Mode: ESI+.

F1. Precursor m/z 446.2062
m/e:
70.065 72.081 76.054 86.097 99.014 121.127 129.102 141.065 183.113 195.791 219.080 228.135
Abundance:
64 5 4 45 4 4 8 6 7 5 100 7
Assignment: Low-mass fragments fit 141.065 C6H9N2O2+, 129.102 C6H13N2O+, 86.097 C5H12N+, 70.065 C4H8N+. Often a marker: 86.097 (leucine or isoleucine immonium), 70.065 (proline immonium); isomers are possible. Tentative formulas, best first: C26H28N3O4+ (score 0.19, explains 82%). tR 57 s.

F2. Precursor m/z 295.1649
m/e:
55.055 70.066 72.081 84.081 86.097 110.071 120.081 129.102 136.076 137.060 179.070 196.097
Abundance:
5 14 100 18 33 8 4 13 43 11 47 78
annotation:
[C4H7+] [C4H8N+] [C4H10N+] [C5H10N+] [C5H12N+] - [C8H10N+] [C6H13N2O+] [C8H10NO+] [C8H9O2+] [C10H11O3+] [C10H14NO3+ loss of C5H9NO]
Assignment: [M+H]+ of C15H22N2O4; a weak lead is COC(=O)C(Cc1ccc(O)cc1)NC(=O)C(N)C(C)C or something close to it. Likely class: Carboxylic acids and derivatives. tR 136 s.
Candidates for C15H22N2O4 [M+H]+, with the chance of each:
  COC(=O)C(Cc1ccc(O)cc1)NC(=O)C(N)C(C)C 54%
  other 46%

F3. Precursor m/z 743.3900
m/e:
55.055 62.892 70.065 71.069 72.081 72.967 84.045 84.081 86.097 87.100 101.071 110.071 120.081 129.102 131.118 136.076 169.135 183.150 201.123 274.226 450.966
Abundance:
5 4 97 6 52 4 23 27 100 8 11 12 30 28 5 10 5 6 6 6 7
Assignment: Low-mass fragments fit 136.076 C8H10NO+, 131.118 C6H15N2O+, 129.102 C6H13N2O+, 120.081 C8H10N+, 110.071 C5H8N3+, 101.071 C4H9N2O+, 86.097 C5H12N+, 84.081 C5H10N+, 84.045 C4H6NO+, 72.081 C4H10N+, 70.065 C4H8N+, 55.055 C4H7+. Often a marker: 120.081 (phenylalanine immonium), 86.097 (leucine or isoleucine immonium), 84.081 (lysine or pipecolate immonium); isomers are possible. Tentative formulas, best first: C43H55N2O9+ (score 0.11, explains 81%). tR 217 s.

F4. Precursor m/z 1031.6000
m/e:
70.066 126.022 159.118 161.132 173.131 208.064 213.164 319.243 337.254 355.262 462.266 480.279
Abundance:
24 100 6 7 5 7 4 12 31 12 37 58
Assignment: Low-mass fragments fit 161.132 C12H17+, 159.118 C12H15+, 70.066 C4H8N+. Often a marker: 70.066 (proline immonium); isomers are possible. tR 224 s.

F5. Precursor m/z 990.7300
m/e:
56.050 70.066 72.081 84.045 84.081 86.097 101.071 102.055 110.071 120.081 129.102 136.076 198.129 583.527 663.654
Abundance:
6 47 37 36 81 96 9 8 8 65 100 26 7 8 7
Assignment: Low-mass fragments fit 136.076 C8H10NO+, 120.081 C8H10N+, 110.071 C5H8N3+, 102.055 C4H8NO2+, 101.071 C4H9N2O+, 86.097 C5H12N+, 84.081 C5H10N+, 84.045 C4H6NO+, 72.081 C4H10N+, 70.066 C4H8N+, 56.050 C3H6N+. Often a marker: 136.076 (tyrosine immonium), 120.081 (phenylalanine immonium), 86.097 (leucine or isoleucine immonium); isomers are possible. tR 301 s.

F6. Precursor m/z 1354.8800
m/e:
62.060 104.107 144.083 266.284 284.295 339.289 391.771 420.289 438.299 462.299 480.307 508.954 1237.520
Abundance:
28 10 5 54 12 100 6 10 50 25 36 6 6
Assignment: Low-mass fragments fit 104.107 C5H14NO+, 62.060 C2H8NO+. tR 381 s.

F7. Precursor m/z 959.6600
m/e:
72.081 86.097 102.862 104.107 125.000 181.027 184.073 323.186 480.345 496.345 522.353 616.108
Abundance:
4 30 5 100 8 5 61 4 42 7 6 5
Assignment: Low-mass fragments fit 104.107 C5H14NO+, 86.097 C5H12N+. Often a marker: 104.107 (choline); isomers are possible. tR 389 s.

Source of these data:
Source: Mus musculus
Instrument: Q Exactive
Sample: extract: methanol-water (1:1); material: stomach; method: reverse phase C18, positive ESI, Q Exactive
Title: ABX 3D Mouse Plates 1-16
Keywords: 3DMouse
Accession: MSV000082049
